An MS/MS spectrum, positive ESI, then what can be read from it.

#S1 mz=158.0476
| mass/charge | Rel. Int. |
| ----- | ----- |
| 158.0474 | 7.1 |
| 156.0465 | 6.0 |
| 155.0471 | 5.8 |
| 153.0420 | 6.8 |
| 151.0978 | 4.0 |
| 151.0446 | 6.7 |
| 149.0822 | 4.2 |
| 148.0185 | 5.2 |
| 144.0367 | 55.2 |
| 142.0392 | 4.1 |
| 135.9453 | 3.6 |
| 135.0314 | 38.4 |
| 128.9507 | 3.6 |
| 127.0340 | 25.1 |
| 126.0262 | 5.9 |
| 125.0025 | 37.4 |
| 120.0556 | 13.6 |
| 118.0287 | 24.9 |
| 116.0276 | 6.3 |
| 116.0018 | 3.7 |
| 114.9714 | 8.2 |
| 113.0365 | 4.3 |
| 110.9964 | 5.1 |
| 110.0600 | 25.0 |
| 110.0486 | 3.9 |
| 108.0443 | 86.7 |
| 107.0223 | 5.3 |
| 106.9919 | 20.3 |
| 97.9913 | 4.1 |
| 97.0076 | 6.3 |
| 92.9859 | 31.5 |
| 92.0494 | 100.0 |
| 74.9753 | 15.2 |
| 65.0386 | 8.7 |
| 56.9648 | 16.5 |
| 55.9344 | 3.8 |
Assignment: Small ions: 92.0494 C6H6N+, 65.0386 C5H5+. Formula: undetermined. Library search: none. Observed at 3.0 min.

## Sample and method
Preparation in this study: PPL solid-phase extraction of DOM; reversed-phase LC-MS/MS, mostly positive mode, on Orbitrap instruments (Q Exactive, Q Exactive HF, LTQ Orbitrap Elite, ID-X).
Run details: method: laboratory 19; run type: pooled QC
Project: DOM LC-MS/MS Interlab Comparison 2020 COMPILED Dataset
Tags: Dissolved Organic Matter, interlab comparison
